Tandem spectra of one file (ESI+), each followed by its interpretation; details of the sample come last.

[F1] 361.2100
70.0654 = 786 C4H8N+ / 72.0810 = 4126 C4H10N+ / 74.0603 = 1145 C3H8NO+ / 86.0965 = 10000 C5H12N+ / 87.0998 = 453 / 88.0394 = 1163 C3H6NO2+ / 116.0704 = 460 C5H10NO2+ / 119.0817 = 564 C4H11N2O2+ / 132.1019 = 2421 C6H14NO2+ / 140.0707 = 457 C7H10NO2+ / 143.1181 = 649 C7H15N2O+ / 159.0765 = 629 C6H11N2O3+ / 173.0560 = 443 C6H9N2O4+ / 185.0558 = 2189 C7H9N2O4+ / 185.0916 = 518 C8H13N2O3+ / 188.0703 = 411 C11H10NO2+ / 189.1235 = 503 C8H17N2O3+ / 203.0661 = 1026 C7H11N2O5+ / 226.1188 = 488 C10H16N3O3+ / 230.0778 = 514 C8H12N3O5+ / 230.1132 = 473 C9H16N3O4+ / 231.0614 = 922 C8H11N2O6+ / 231.0967 = 494 C9H15N2O5+ / 343.1975 = 421 C15H27N4O5+ (H2O lost)
Result: C15H29N4O6+; most likely C15H28N4O6 as [M+H]+. No structure assigned. Retention 0.8 min.

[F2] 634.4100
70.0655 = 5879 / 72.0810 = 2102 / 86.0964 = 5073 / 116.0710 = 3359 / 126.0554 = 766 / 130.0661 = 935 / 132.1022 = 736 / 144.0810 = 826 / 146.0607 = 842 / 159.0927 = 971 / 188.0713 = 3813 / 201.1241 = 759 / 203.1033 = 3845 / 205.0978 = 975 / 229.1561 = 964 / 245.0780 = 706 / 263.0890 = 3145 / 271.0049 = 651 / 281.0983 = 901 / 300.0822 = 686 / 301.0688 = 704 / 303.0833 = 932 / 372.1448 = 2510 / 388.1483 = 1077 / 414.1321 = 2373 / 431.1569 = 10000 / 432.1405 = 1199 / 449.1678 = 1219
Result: Low-mass fragments fit 144.0810 C10H10N+, 132.1022 C6H14NO2+, 126.0554 C6H8NO2+, 116.0710 C5H10NO2+, 86.0964 C5H12N+, 72.0810 C4H10N+, 70.0655 C4H8N+. Retention 0.8 min.

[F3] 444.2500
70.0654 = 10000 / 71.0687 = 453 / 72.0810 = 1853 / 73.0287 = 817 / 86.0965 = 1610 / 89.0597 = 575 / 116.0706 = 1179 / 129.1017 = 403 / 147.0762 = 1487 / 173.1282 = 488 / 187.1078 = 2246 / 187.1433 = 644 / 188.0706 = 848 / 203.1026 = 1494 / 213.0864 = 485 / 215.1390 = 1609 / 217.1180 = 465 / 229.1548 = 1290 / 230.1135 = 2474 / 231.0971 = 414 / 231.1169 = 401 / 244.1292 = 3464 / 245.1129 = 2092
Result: Low-mass fragments fit 147.0762 C5H11N2O3+, 116.0706 C5H10NO2+, 89.0597 C4H9O2+, 86.0965 C5H12N+, 73.0287 C3H5O2+, 72.0810 C4H10N+, 70.0654 C4H8N+. Retention 0.8 min.

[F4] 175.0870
60.0561 = 4558 / 61.0111 = 529 / 70.0654 = 6533 C4H8N+ / 72.0811 = 707 / 81.0337 = 562 C5H5O+ (C5H6N2 lost) / 87.0441 = 2247 / 100.1122 = 728 / 112.0871 = 540 / 114.0550 = 1078 / 114.1278 = 1804 / 116.0706 = 4338 / 118.0651 = 6909 C8H8N+ (C2H3NO lost) / 130.0652 = 5581 C9H8N+ (CH3NO lost) / 130.0974 = 1523 / 132.0446 = 1006 C8H6NO+ (C2H5N lost) / 146.0603 = 459 C9H8NO+ (CH3N lost) / 146.0810 = 544 / 148.0963 = 401 / 157.0762 = 10000 C10H9N2+ (H2O lost) / 157.1078 = 406 / 158.0602 = 4343 C10H8NO+ (NH3 lost) / 158.0801 = 673 / 158.0926 = 1249 / 175.0872 = 1538 C10H11N2O+ (precursor)
Result: Tentatively 2-amino-1-(1H-indol-3-yl)ethanone, NCC(=O)c1c[nH]c2ccccc12 (C10H10N2O, [M+H]+). Retention 0.8 min.
Candidates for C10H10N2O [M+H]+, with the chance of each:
  2-amino-1-(1H-indol-3-yl)ethanone, NCC(=O)c1c[nH]c2ccccc12, p=65%
  other, p=35%

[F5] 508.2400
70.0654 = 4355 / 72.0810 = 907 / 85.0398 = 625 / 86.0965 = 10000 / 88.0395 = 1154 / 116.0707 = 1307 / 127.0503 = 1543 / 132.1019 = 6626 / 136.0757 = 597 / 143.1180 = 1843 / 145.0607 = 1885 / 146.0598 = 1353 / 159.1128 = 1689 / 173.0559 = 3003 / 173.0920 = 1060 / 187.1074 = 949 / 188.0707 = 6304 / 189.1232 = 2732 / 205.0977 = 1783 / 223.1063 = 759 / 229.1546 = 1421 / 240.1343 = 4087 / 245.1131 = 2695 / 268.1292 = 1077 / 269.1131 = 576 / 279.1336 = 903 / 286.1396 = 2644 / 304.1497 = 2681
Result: Low-mass fragments fit 173.0920 C7H13N2O3+, 159.1128 C7H15N2O2+, 145.0607 C5H9N2O3+, 143.1180 C7H15N2O+, 136.0757 C8H10NO+, 132.1019 C6H14NO2+, 127.0503 C5H7N2O2+, 116.0707 C5H10NO2+, 88.0395 C3H6NO2+, 86.0965 C5H12N+, 85.0398 C3H5N2O+, 72.0810 C4H10N+, 70.0654 C4H8N+. Retention 0.9 min.

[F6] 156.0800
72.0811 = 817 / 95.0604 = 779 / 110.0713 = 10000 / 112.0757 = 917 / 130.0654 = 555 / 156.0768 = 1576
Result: Low-mass fragments fit 130.0654 C9H8N+. Retention 0.9 min.

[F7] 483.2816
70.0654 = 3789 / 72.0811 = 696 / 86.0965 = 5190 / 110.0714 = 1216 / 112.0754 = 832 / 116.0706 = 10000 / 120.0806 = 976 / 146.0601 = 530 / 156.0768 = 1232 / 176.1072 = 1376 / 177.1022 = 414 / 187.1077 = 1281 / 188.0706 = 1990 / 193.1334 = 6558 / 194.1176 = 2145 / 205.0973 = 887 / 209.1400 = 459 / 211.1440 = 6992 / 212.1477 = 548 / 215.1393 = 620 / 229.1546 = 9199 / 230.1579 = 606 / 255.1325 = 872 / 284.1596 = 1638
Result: Formula candidates: C23H39N4O7+ 0.09. Low-mass fragments fit 120.0806 C8H10N+, 116.0706 C5H10NO2+, 86.0965 C5H12N+, 72.0811 C4H10N+, 70.0654 C4H8N+. Retention 0.9 min.

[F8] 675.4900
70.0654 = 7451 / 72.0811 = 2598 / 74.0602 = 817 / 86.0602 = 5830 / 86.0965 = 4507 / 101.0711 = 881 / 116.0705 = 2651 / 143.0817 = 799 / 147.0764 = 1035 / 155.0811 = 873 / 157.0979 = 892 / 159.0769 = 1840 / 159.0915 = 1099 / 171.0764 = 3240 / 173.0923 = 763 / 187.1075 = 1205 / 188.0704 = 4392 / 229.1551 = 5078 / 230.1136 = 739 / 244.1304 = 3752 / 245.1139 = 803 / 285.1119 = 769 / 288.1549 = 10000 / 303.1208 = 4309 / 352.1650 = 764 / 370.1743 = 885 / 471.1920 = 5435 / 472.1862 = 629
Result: Low-mass fragments fit 171.0764 C7H11N2O3+, 159.0915 C10H11N2+, 147.0764 C5H11N2O3+, 143.0817 C6H11N2O2+, 116.0705 C5H10NO2+, 101.0711 C4H9N2O+, 86.0965 C5H12N+, 86.0602 C4H8NO+, 74.0602 C3H8NO+, 72.0811 C4H10N+, 70.0654 C4H8N+. Retention 0.9 min.

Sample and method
Source given for the study: environmental samples
Mass spectrometer: Q Exactive
Preparation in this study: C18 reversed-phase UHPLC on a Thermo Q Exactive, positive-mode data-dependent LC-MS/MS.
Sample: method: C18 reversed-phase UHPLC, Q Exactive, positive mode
Data set: EMP 500 Metabolomics
